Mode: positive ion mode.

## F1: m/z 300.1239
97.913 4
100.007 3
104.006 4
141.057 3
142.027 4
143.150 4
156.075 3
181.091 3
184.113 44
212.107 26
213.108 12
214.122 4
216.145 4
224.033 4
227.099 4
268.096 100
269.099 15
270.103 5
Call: Likely formula C17H17NO4 ([M+H]+, ion C17H18NO4+). A better scan would help confirm this. Observed at 328 s.
Annotated peaks: m/z 184.113 C13H14N+ (loss of C4H4O4); m/z 212.107 C14H14NO+ (loss of C3H4O3); m/z 268.096 C16H14NO3+ (loss of CH4O)

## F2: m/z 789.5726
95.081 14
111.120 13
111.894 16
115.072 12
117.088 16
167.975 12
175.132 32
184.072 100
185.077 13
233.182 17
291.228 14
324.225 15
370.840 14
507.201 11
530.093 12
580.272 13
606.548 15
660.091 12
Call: Tentatively the lipid PC 34:3;O (C42H78NO9P, [M+NH4]+). Observed at 399 s.

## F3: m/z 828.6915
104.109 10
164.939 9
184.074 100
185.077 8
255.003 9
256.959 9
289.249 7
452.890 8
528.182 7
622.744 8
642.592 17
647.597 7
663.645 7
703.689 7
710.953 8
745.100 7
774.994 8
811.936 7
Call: Likely formula C47H91N2O6P ([M+NH4]+, ion C47H95N3O6P+). A better scan would help confirm this. Observed at 436 s.
Annotated peaks: m/z 289.249 C15H33N2O3+; m/z 642.592 C39H81NO3P+ (loss of C8H14N2O3); m/z 703.689 C42H92N2O3P+ (loss of C5H3NO3)

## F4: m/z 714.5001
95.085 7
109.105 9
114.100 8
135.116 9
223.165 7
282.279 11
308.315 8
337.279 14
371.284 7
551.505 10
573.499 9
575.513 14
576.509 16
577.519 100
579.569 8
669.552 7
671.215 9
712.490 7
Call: Best ion formula, uncertain: C37H74NNaO8P+. Another ion of the same compound would help confirm this. Observed at 478 s.
Annotated peaks: m/z 95.085 C7H11+; m/z 223.165 C12H24NaO2+; m/z 282.279 C18H36NO+; m/z 573.499 C34H70O4P+ (loss of C3H4NNaO4); m/z 575.513 C34H72O4P+ (loss of C3H2NNaO4); m/z 577.519 C35H70NaO4+ (loss of C2H4NO4P)

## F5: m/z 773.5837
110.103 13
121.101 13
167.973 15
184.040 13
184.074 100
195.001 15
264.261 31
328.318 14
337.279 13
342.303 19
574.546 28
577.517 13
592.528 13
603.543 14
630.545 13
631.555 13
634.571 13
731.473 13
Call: Tentatively the lipid PC 34:3 (C42H78NO8P, [M+NH4]+). Observed at 483 s.
Annotated peaks: m/z 121.101 C9H13+; m/z 184.040 C11H6NO2+; m/z 184.074 C5H15NO4P+; m/z 328.318 C20H42NO2+; m/z 592.528 C37H70NO4+ (loss of C5H12NO4P); m/z 630.545 C40H72NO4+ (loss of C2H10NO4P)

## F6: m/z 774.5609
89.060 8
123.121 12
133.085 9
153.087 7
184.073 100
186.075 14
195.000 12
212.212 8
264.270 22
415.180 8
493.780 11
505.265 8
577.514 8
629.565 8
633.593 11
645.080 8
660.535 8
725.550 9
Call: Best ion formula, uncertain: C42H81NO9P+. A better scan would help confirm this. Observed at 493 s.
Annotated peaks: m/z 184.073 C5H15NO4P+; m/z 264.270 C18H34N+; m/z 629.565 C38H78O4P+ (loss of C4H3NO5)

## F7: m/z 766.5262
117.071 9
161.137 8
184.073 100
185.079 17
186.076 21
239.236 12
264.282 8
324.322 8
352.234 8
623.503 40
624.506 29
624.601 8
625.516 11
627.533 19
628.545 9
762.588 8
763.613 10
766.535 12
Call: No formula scored well. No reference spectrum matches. Observed at 542 s.

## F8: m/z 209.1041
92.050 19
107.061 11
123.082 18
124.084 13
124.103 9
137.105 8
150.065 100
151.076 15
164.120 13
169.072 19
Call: Best ion formula, uncertain: C9H13N4O2+. Observed at 621 s.
Annotated peaks: m/z 92.050 C6H6N+ (loss of C3H7N3O2); m/z 107.061 C6H7N2+ (loss of C3H6N2O2); m/z 150.065 C7H8N3O+ (loss of C2H5NO); m/z 169.072 C6H9N4O2+ (loss of C3H4)

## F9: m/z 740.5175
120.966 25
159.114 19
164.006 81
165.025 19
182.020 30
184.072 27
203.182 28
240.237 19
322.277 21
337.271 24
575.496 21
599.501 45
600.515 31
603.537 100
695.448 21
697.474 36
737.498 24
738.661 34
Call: Composition C41H75NO8P+; not identified further. Likely class: Glycerophospholipids. A better scan would help confirm this. Observed at 627 s.
Annotated peaks: m/z 184.072 C5H15NO4P+; m/z 322.277 C20H36NO2+; m/z 337.271 C21H37O3+; m/z 599.501 C39H67O4+ (loss of C2H8NO4P); m/z 603.537 C39H71O4+ (loss of C2H4NO4P)

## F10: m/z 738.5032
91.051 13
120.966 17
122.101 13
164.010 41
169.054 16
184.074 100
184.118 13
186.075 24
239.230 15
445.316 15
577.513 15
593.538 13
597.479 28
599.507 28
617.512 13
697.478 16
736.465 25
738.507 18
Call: Best ion formula, uncertain: C39H74NNaO8P+. Another ion of the same compound would help confirm this. Observed at 655 s.
Annotated peaks: m/z 617.512 C37H70NaO5+ (loss of C2H4NO3P); m/z 738.507 precursor

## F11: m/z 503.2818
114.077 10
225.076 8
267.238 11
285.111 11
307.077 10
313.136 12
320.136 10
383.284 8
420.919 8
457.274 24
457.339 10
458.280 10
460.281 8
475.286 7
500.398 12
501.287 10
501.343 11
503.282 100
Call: Neutral losses: CO to 475.286, CH2O2 to 457.274. No formula scored well. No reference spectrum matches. Observed at 667 s.

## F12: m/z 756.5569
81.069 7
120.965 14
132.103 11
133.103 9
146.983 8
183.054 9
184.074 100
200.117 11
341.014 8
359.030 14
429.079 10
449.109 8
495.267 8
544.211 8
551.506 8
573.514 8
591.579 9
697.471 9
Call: Likely the lipid PC 34:3 (C42H78NO8P, [M+H]+). Observed at 704 s.
Annotated peaks: m/z 81.069 C6H9+; m/z 132.103 C6H14NO2+; m/z 146.983 C4H4O4P+

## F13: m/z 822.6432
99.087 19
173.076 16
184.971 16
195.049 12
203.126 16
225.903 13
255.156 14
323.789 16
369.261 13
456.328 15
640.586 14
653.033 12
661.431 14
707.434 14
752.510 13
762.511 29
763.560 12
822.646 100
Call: Best ion formula, uncertain: C46H89NNaO9+. Another ion of the same compound would help confirm this. Observed at 725 s.

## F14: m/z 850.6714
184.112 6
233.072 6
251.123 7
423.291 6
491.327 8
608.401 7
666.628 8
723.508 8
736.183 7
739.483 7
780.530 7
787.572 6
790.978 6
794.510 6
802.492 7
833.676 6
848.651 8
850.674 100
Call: Best ion formula, uncertain: C48H93NNaO9+. Another ion of the same compound would help confirm this. Observed at 745 s.

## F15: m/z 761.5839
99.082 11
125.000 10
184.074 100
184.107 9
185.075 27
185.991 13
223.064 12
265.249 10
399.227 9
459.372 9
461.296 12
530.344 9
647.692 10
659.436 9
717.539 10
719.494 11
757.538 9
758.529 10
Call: Best ion formula, uncertain: C41H82N2O8P+. Observed at 745 s.
Annotated peaks: m/z 125.000 C2H6O4P+; m/z 184.074 C5H15NO4P+; m/z 459.372 C25H52N2O3P+; m/z 461.296 C19H46N2O8P+; m/z 717.539 C40H78O8P+ (loss of CH4N2)

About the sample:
Acquired on: maXis
Preparation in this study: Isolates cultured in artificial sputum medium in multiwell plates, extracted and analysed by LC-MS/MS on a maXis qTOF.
Sample metadata: run type: pooled QC
Data set: CF Strains ASM Media
Repository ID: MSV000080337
